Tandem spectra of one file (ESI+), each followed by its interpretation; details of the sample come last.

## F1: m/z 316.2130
216.123 | 1.000 <C10H18NO4+> / 159.069 | 0.357 <C10H9NO+•> / 316.210 | 0.208 <C16H30NO5+ precursor> / 115.046 | 0.163 / 217.127 | 0.125 / 123.119 | 0.098 / 116.075 | 0.087 / 176.093 | 0.079 <C7H14NO4+> / 144.069 | 0.070 / 257.065 | 0.068 / 102.085 | 0.057 / 130.089 | 0.057 / 166.166 | 0.055 / 172.981 | 0.052 / 291.911 | 0.050 / 160.069 | 0.049 / 262.065 | 0.049 / 184.177 | 0.048 / 96.095 | 0.047 / 175.086 | 0.043 / 275.080 | 0.043 / 159.007 | 0.042 / 173.131 | 0.041 / 159.125 | 0.040 / 211.009 | 0.040 / 222.118 | 0.039 / 227.086 | 0.038 / 260.062 | 0.038 / 269.081 | 0.038
Assignment: [M+H]+ of C16H29NO5; best candidate, uncertain: COC(=O)CCC(=O)OCCN1C(C)(C)CC(O)CC1(C)C. A better scan would help confirm this. It comes off at 90 s.
Candidates for C16H29NO5 [M+H]+, with the chance of each: COC(=O)CCC(=O)OCCN1C(C)(C)CC(O)CC1(C)C: 0.61 | C=C(CC(=O)OC)OOCCN1C(C)(C)CC(O)CC1(C)C: 0.03 | something else: 0.36

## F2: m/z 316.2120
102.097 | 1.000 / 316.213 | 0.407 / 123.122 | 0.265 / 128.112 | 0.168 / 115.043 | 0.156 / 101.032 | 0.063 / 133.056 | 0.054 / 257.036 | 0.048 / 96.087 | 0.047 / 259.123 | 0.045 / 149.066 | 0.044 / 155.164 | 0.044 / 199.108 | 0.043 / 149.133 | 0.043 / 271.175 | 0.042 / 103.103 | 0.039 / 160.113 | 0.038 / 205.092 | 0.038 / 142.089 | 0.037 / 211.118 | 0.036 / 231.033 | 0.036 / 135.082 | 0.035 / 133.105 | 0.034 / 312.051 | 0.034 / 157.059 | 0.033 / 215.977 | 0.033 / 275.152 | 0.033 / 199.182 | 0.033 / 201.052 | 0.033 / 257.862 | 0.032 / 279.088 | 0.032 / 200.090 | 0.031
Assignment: Ion formula C16H30NO5+; adduct and structure open. A better scan would help confirm this. Much of the strong signal is not assigned to this ion. It comes off at 137 s.

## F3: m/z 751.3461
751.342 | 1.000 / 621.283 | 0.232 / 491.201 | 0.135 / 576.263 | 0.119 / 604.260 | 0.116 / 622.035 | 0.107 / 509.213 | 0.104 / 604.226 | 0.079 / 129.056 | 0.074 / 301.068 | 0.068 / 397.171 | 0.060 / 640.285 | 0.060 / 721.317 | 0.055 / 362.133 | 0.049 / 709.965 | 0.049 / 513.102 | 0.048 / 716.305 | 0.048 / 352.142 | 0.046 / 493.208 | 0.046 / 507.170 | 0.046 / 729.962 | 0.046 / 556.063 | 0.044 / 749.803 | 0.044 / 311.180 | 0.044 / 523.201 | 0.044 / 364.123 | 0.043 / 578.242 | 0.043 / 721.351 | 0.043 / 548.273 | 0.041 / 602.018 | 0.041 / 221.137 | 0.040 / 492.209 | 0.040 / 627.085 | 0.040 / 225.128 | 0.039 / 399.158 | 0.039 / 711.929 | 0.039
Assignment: Precursor loses C8H13NO5 to 548.273. Fragments with one fitting formula: 129.056 C6H9O3+. It comes off at 140 s.

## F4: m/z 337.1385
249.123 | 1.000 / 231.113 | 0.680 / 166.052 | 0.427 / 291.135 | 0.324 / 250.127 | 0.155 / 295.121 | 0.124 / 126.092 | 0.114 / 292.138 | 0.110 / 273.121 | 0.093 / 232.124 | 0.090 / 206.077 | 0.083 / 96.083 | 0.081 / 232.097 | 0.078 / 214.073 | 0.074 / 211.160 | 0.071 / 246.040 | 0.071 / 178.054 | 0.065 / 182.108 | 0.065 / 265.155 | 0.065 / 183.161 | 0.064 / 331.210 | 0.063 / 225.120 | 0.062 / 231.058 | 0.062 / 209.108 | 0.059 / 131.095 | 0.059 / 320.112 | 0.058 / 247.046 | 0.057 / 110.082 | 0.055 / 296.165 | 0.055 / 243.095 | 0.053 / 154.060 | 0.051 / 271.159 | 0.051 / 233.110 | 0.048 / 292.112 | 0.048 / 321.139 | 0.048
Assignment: Likely formula C16H20N2O6 ([M+H]+, ion C16H21N2O6+). It comes off at 149 s.

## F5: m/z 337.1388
249.124 | 1.000 <C13H17N2O3+ loss of C3H4O3> / 231.112 | 0.495 / 166.053 | 0.344 <C11H6N2+•> / 126.092 | 0.157 <C7H12NO+> / 291.134 | 0.147 <C15H19N2O4+ loss of CH2O2> / 178.053 | 0.127 / 250.128 | 0.109 / 295.130 | 0.077 <C14H19N2O5+ loss of C2H2O> / 202.080 | 0.072 / 204.100 | 0.063 / 232.122 | 0.060 / 331.214 | 0.058 / 129.102 | 0.056 / 152.154 | 0.054 / 105.074 | 0.052 / 175.090 | 0.051 / 195.118 | 0.049 <C15H15+> / 274.132 | 0.048 / 248.179 | 0.047 / 120.082 | 0.046 <C8H10N+> / 167.057 | 0.045 / 96.089 | 0.044 / 151.079 | 0.044 / 204.051 | 0.044 <C7H10NO6+> / 259.058 | 0.043 / 191.018 | 0.042 / 244.135 | 0.042 <C15H18NO2+ loss of CH3NO4> / 281.148 | 0.042 / 232.101 | 0.041 / 243.116 | 0.041 / 279.082 | 0.041 / 193.088 | 0.040 <C11H13O3+> / 259.128 | 0.039 / 157.057 | 0.039 / 108.076 | 0.035 / 171.120 | 0.035
Assignment: Likely formula C16H20N2O6 ([M+H]+, ion C16H21N2O6+). It comes off at 154 s.

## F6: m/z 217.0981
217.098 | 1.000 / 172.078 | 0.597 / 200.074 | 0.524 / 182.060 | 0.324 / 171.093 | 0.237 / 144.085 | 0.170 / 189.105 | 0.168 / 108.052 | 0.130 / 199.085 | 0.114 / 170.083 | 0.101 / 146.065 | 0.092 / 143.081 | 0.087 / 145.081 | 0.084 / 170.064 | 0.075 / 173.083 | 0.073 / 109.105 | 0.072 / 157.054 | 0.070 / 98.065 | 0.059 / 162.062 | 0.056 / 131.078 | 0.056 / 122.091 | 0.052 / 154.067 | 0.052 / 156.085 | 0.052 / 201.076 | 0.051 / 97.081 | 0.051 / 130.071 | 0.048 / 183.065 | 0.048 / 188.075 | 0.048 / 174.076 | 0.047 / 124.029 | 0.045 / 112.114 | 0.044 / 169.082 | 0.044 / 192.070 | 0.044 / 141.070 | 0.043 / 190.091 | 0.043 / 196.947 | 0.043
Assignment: Best ion formula, uncertain: C12H13N2O2+. This spectrum alone may not be enough to confirm it. It comes off at 160 s.

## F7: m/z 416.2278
216.124 | 1.000 <C10H18NO4+> / 202.108 | 0.350 <C9H16NO4+> / 159.069 | 0.320 <C10H9NO+•> / 145.052 | 0.184 <C9H7NO+•> / 115.045 | 0.152 / 123.121 | 0.102 / 99.051 | 0.076 / 160.072 | 0.074 / 242.136 | 0.072 / 416.232 | 0.064 <C20H34NO8+ precursor> / 129.107 | 0.059 / 143.126 | 0.058 / 214.160 | 0.058 <C15H20N+> / 228.121 | 0.057 / 217.130 | 0.055 / 355.140 | 0.049 / 199.152 | 0.049 / 197.132 | 0.047 / 201.125 | 0.043 / 187.102 | 0.043 / 188.157 | 0.041 / 231.049 | 0.041 / 102.098 | 0.039 / 113.066 | 0.039 / 163.119 | 0.038 / 132.082 | 0.036 / 245.187 | 0.036 / 120.079 | 0.034 / 130.093 | 0.034 / 270.126 | 0.032 / 300.044 | 0.032 / 144.087 | 0.032 / 156.104 | 0.032 / 177.092 | 0.032 / 261.053 | 0.032 / 314.133 | 0.031
Assignment: Likely formula C20H33NO8 ([M+H]+, ion C20H34NO8+). A better scan would help confirm this. It comes off at 168 s.
Candidates for C20H33NO8 [M+H]+, with the chance of each: COC(=O)CCC(=O)OC1CC(C)(C)N(CCOC(=O)CCC(=O)O)C(C)(C)C1 (in silico): 0.17 | something else: 0.83

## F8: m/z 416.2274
216.124 | 1.000 <C10H18NO4+> / 159.069 | 0.261 <C10H9NO+•> / 202.108 | 0.212 <C9H16NO4+> / 123.122 | 0.123 / 217.129 | 0.108 / 242.141 | 0.094 <C12H20NO4+> / 115.045 | 0.074 / 416.225 | 0.073 <C20H34NO8+ precursor> / 99.049 | 0.061 / 102.096 | 0.060 / 145.051 | 0.031 / 160.071 | 0.025
Assignment: Likely formula C20H33NO8 ([M+H]+, ion C20H34NO8+). A better scan would help confirm this. It comes off at 170 s.

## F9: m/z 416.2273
202.109 | 1.000 <C9H16NO4+> / 216.124 | 0.632 <C10H18NO4+> / 159.068 | 0.257 <C10H9NO+•> / 145.053 | 0.246 <C9H7NO+•> / 123.120 | 0.159 / 203.112 | 0.117 / 416.233 | 0.088 <C20H34NO8+ precursor> / 115.043 | 0.071 / 217.125 | 0.058 / 228.124 | 0.057 <C11H18NO4+> / 102.096 | 0.049 / 173.131 | 0.031 / 160.073 | 0.029 / 242.136 | 0.029 / 99.050 | 0.027 / 124.124 | 0.026 / 110.103 | 0.024 / 215.146 | 0.022 / 101.028 | 0.022 / 146.059 | 0.021
Assignment: Likely formula C20H33NO8 ([M+H]+, ion C20H34NO8+). A better scan would help confirm this. It comes off at 171 s.

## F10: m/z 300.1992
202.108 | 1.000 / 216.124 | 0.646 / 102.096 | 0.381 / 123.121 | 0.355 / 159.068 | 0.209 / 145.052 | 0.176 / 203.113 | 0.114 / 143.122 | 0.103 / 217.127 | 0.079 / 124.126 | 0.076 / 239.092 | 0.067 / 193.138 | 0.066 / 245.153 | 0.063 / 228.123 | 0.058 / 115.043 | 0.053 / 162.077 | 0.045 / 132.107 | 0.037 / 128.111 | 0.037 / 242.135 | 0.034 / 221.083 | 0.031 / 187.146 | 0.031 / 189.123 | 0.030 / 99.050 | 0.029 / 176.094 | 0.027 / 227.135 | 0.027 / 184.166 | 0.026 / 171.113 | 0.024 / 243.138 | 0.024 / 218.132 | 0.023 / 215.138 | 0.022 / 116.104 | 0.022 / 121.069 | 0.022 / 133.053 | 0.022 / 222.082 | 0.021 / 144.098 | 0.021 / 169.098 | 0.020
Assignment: Probably not a sample metabolite as such: magnesium adduct ion, MgC12H31NO4Na+. It comes off at 177 s.

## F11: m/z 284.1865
202.108 | 1.000 <C9H16NO4+ loss of C6H10> / 145.054 | 0.247 <C9H7NO+•> / 123.120 | 0.176 / 228.126 | 0.159 / 243.147 | 0.138 / 95.090 | 0.132 / 147.118 | 0.093 <C11H15+> / 204.110 | 0.081 / 282.277 | 0.074 / 166.068 | 0.073 / 159.111 | 0.071 / 195.101 | 0.069 / 201.999 | 0.067 / 186.153 | 0.067 / 147.080 | 0.066 / 241.016 | 0.063 / 151.117 | 0.061 / 185.128 | 0.060 / 226.106 | 0.058 / 141.108 | 0.057 / 251.103 | 0.053 / 111.048 | 0.053 / 110.107 | 0.051 / 225.099 | 0.051 / 121.073 | 0.050 / 265.240 | 0.049 / 187.034 | 0.048 / 237.117 | 0.048 / 157.066 | 0.047 / 165.091 | 0.047 <C10H13O2+> / 221.166 | 0.046 / 167.057 | 0.045 / 191.147 | 0.045 / 192.073 | 0.045 / 254.080 | 0.045 / 171.082 | 0.043 <C12H11O+>
Assignment: Best ion formula, uncertain: C15H26NO4+. A better scan would help confirm this. It comes off at 177 s.

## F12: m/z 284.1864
202.109 | 1.000 <C9H16NO4+ loss of C6H10> / 145.055 | 0.333 / 228.124 | 0.121 <C11H18NO4+ loss of C4H8> / 183.119 | 0.105 / 183.148 | 0.105 / 203.112 | 0.105 / 102.099 | 0.102 / 187.116 | 0.085 / 184.155 | 0.083 / 284.186 | 0.083 / 124.125 | 0.075 / 223.128 | 0.068 / 205.093 | 0.064 / 246.146 | 0.061 / 173.134 | 0.057 <C13H17+> / 219.105 | 0.056 / 203.145 | 0.055 <C14H19O+ loss of CH7NO3> / 211.145 | 0.055 / 256.143 | 0.055 / 165.056 | 0.053 / 128.108 | 0.052 <C7H14NO+> / 165.127 | 0.052 / 161.011 | 0.049 / 163.153 | 0.048 / 282.180 | 0.048 / 195.144 | 0.047 / 269.140 | 0.047 / 169.171 | 0.046 / 192.076 | 0.046 / 197.131 | 0.046 / 264.267 | 0.046 / 125.102 | 0.045 / 231.210 | 0.044 / 149.076 | 0.043 / 265.136 | 0.043 / 99.047 | 0.043
Assignment: Best ion formula, uncertain: C15H26NO4+. A better scan would help confirm this. It comes off at 179 s.

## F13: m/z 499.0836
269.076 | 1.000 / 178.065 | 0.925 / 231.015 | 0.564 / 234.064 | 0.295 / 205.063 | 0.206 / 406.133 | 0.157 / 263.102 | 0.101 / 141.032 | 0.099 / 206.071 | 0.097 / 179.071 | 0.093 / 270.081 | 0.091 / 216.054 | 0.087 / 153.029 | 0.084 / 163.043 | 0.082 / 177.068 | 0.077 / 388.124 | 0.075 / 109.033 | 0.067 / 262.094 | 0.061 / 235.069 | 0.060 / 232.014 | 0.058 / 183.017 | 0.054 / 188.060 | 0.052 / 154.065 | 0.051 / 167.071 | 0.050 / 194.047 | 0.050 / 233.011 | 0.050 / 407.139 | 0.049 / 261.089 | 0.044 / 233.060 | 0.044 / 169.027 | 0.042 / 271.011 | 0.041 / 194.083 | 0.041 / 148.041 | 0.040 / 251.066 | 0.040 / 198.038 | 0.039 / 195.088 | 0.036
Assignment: Probably not a sample metabolite as such: calcium adduct ion, CaC16H24N2O12Na+. It comes off at 181 s.

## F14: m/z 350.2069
202.109 | 1.000 <C9H16NO4+> / 216.124 | 0.513 <C10H18NO4+> / 145.051 | 0.244 <C6H9O4+> / 159.069 | 0.196 <C10H9NO+•> / 123.120 | 0.180 / 157.138 | 0.122 / 245.148 | 0.121 / 203.110 | 0.111 / 227.142 | 0.090 <C11H19N2O3+> / 324.217 | 0.085 / 190.049 | 0.073 / 271.171 | 0.060 / 120.084 | 0.058 / 192.063 | 0.058 / 222.041 | 0.056 / 176.094 | 0.055 / 191.122 | 0.054 / 185.136 | 0.053 / 143.089 | 0.048 / 140.150 | 0.045 / 278.101 | 0.044 / 285.183 | 0.041 <C14H25N2O4+ loss of C4H3N> / 217.127 | 0.039 / 101.064 | 0.039 / 348.206 | 0.039 / 184.131 | 0.036 / 199.148 | 0.035 / 193.120 | 0.033 / 303.155 | 0.033 / 348.177 | 0.031 / 298.199 | 0.031 / 137.080 | 0.030 / 263.158 | 0.030 / 175.153 | 0.030 / 263.121 | 0.030 / 291.153 | 0.030
Assignment: Best ion formula, uncertain: C18H28N3O4+. A better scan would help confirm this. It comes off at 184 s.
Candidates for C18H27N3O4 [M+H]+, with the chance of each: Ala-Phe-Leu, CC(C)CC(NC(=O)C(Cc1ccccc1)NC(=O)C(C)N)C(=O)O: 0.09 | Ala-Phe-Ile, CCC(C)C(NC(=O)C(Cc1ccccc1)NC(=O)C(C)N)C(=O)O: 0.05 | something else: 0.86

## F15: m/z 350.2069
202.109 | 1.000 <C9H16NO4+> / 216.124 | 0.372 <C10H18NO4+> / 157.137 | 0.176 / 123.120 | 0.175 / 145.054 | 0.156 <C9H7NO+•> / 324.216 | 0.151 / 245.154 | 0.149 <C16H21O2+> / 203.111 | 0.141 / 143.095 | 0.122 / 159.068 | 0.122 <C10H9NO+•> / 102.095 | 0.091 / 185.132 | 0.058 <C14H17+> / 173.094 | 0.055 <C7H13N2O3+> / 243.152 | 0.050 / 114.132 | 0.050 / 120.085 | 0.049 / 190.052 | 0.048 <C10H8NO3+> / 227.149 | 0.044 / 228.122 | 0.044 / 278.103 | 0.043 / 166.165 | 0.042 / 185.099 | 0.042 / 217.120 | 0.042 <C9H17N2O4+> / 245.110 | 0.037 / 325.220 | 0.037 / 348.136 | 0.037 / 146.056 | 0.035 / 227.116 | 0.033 / 271.143 | 0.033 / 175.133 | 0.033 / 242.138 | 0.033 / 192.073 | 0.032 / 222.040 | 0.030 / 102.066 | 0.030 / 144.067 | 0.030 / 176.092 | 0.030
Assignment: Best ion formula, uncertain: C18H28N3O4+. A better scan would help confirm this. It comes off at 186 s.
Candidates for C18H27N3O4 [M+H]+, with the chance of each: Ala-Phe-Leu, CC(C)CC(NC(=O)C(Cc1ccccc1)NC(=O)C(C)N)C(=O)O: 0.09 | Ala-Phe-Ile, CCC(C)C(NC(=O)C(Cc1ccccc1)NC(=O)C(C)N)C(=O)O: 0.05 | something else: 0.86

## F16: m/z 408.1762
166.052 | 1.000 <C11H6N2+•> / 152.110 | 0.326 / 204.068 | 0.236 <C11H10NO3+> / 167.055 | 0.089 / 249.088 | 0.055 <C12H13N2O4+> / 277.083 | 0.045 <C13H13N2O5+> / 153.113 | 0.038 / 232.060 | 0.038 / 345.142 | 0.031 / 205.071 | 0.029
Assignment: Best ion formula, uncertain: C19H26N3O7+. It comes off at 187 s.

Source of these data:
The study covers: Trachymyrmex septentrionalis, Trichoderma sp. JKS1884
Acquired on: maXis
Sample: treatment: Trichoderma sp. JKS1884; material: fungus garden; time: day 4; extract: dichloromethane:methanol 2:1
Project: Trachymyrmex septentrionalis fungus garden - time-course colonization with JKS1884
